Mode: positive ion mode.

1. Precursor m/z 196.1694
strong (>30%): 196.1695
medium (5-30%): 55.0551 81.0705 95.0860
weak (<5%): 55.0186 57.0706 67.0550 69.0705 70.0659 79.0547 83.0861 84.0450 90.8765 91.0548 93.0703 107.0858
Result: C12H22NO+; most likely C12H21NO as [M+H]+. No structure assigned. Elutes at 13.4 min.
Possible structures for C12H21NO [M+H]+ (probability): 5-[(E)-oct-1-enyl]pyrrolidin-2-one, CCCCCCC=CC1CCC(=O)N1 17%; other 83%

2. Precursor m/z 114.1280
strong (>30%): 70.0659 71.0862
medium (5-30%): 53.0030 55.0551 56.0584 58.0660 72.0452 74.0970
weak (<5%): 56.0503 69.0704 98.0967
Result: Tentative composition C7H16N+. Elutes at 13.5 min.

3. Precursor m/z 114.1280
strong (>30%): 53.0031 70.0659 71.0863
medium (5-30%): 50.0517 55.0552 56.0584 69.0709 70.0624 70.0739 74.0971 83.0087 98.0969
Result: Neutral losses: C2H7N to 69.0709, C3H9N to 55.0552. C7H16N+; most likely C7H15N as [M+H]+. No structure assigned. Elutes at 13.3 min.

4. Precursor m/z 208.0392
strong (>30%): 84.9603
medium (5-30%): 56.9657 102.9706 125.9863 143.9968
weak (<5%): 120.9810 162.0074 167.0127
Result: Likely inorganic or metal-containing ion. Elutes at 13.4 min.

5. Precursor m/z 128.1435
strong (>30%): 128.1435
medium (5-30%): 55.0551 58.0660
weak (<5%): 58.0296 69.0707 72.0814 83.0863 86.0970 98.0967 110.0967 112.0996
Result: Neutral losses: C3H6 to 86.0970. C8H18N+; most likely C8H17N as [M+H]+. No structure assigned. Elutes at 13.5 min.
Possible structures for C8H17N [M+H]+ (probability): N-ethylhex-2-en-1-amine, CCCC=CCNCC 21%; N-Ethyl-hexahydro-1H-azepine, CCN1CCCCCC1 5%; N-Ethylcyclohexylamine, CCNC1CCCCC1 3%; other 71%

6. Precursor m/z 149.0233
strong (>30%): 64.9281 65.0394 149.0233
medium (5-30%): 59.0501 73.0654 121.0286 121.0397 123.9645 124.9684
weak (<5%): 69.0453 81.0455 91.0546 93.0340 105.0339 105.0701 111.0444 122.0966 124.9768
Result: Neutral losses: CO to 121.0286, CO2 to 105.0339. Composition C8H5O3+; not identified further. Elutes at 13.5 min.

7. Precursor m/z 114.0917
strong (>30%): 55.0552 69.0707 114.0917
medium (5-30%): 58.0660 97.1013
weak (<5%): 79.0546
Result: Neutral losses: CH3NO to 69.0707. C6H12NO+; most likely C6H11NO as [M+H]+. No structure assigned. This scan alone may not settle the call. Elutes at 13.4 min.
Possible structures for C6H11NO [M+H]+ (probability): Caprolactam, OC1=NCCCCC1 17%; other 83%

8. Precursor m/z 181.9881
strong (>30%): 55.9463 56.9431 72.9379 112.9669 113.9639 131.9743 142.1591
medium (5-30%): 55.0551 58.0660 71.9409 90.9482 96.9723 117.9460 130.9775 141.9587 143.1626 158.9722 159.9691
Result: Likely inorganic or metal-containing ion. Elutes at 13.4 min.

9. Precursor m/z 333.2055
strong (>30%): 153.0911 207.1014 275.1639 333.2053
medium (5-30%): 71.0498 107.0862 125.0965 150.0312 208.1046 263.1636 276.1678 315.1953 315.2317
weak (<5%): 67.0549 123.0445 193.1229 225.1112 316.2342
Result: [M+H]+ of C20H28O4; a weak lead is Cannabichromanon, CCCCCc1cc(O)c2c(c1)OC(C)(C)C(CCC(C)=O)C2=O or something close to it. Elutes at 13.5 min.
Possible structures for C20H28O4 [M+H]+ (probability): Cannabichromanon, CCCCCc1cc(O)c2c(c1)OC(C)(C)C(CCC(C)=O)C2=O 33%; other 67%

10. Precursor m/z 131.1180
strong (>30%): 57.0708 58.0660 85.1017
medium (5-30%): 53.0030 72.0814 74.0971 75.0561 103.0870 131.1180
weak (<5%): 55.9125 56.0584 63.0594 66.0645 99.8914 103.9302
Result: Neutral losses: C2H4 to 103.0870. C6H15N2O+; most likely C6H14N2O as [M+H]+. No structure assigned. Elutes at 13.4 min.
Possible structures for C6H14N2O [M+H]+ (probability): N-butyl-N-ethylnitrous amide, CCCCN(CC)N=O 31%; other 69%

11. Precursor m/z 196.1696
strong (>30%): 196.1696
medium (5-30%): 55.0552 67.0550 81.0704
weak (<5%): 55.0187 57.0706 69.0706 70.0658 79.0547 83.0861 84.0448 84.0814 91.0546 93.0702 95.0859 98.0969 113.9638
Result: C12H22NO+; most likely C12H21NO as [M+H]+. No structure assigned. Elutes at 13.5 min.
Possible structures for C12H21NO [M+H]+ (probability): 5-[(E)-oct-1-enyl]pyrrolidin-2-one, CCCCCCC=CC1CCC(=O)N1 17%; other 83%

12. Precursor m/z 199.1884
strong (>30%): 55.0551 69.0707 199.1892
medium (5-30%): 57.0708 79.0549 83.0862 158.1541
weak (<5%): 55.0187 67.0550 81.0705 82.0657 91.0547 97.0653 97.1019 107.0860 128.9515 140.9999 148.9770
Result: Not annotated. Elutes at 13.5 min.

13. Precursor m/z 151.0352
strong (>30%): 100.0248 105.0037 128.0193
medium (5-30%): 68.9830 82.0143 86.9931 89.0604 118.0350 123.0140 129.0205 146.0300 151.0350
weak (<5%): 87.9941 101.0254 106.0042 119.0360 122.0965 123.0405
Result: Reads as magnesium adduct ion (MgC5H7N2O2+). Elutes at 13.5 min.

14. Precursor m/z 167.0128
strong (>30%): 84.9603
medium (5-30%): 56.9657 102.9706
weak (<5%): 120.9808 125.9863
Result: Likely inorganic or metal-containing ion. Elutes at 13.5 min.

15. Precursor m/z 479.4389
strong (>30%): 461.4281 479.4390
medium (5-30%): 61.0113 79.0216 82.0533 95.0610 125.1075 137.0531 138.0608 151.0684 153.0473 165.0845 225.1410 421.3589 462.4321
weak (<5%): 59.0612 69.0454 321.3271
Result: Small ions: 125.1075 C7H13N2+, 95.0610 C5H7N2+. Elutes at 13.4 min.

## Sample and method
Source given for the study: Water
Study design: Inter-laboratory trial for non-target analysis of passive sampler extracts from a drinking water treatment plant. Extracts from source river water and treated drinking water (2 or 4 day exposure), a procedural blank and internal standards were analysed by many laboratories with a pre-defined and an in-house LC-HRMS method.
Material: drinking water passive sampler extract
Method: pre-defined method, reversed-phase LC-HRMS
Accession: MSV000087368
